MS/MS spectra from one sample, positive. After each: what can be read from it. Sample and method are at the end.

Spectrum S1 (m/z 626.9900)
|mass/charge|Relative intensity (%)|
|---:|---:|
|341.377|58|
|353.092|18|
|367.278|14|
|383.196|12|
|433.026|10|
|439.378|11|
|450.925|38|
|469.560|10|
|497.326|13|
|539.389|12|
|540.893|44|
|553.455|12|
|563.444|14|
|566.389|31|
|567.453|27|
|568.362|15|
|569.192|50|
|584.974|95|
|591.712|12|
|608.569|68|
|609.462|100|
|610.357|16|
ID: Reads as inorganic or metal-containing ion. This scan alone may not settle the call. Confidence 0.78. Observed at 5057 s.

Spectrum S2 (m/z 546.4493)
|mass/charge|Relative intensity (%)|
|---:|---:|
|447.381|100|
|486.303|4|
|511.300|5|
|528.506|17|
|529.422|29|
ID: Best ion formula, uncertain: C34H60NO4+. This scan alone may not settle the call. Confidence 0.76. Observed at 5060 s.
Annotated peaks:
- m/z 447.381 C29H51O3+ (C5H9NO lost)
- m/z 529.422 C34H57O4+ (NH3 lost)

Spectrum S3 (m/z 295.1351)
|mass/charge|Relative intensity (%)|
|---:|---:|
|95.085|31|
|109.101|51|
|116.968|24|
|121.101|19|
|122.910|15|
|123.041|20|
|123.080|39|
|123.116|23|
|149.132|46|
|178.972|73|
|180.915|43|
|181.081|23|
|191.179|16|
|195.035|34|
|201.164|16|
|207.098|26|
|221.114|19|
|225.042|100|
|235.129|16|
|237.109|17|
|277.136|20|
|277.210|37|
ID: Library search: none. No formula scored well. Low-mass fragments fit 149.132 C11H17+, 123.116 C9H15+, 121.101 C9H13+, 109.101 C8H13+, 95.085 C7H11+. Observed at 5063 s.

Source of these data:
Organism or sample type: Mus musculus
Acquired on: LTQ Orbitrap Velos
Study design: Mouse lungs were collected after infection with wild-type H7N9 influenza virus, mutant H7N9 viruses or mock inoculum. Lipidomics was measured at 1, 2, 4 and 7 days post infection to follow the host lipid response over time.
Sample: method: lipidomics LC-MS/MS positive mode, LTQ Orbitrap Velos; material: lung; time: 1 days
Study: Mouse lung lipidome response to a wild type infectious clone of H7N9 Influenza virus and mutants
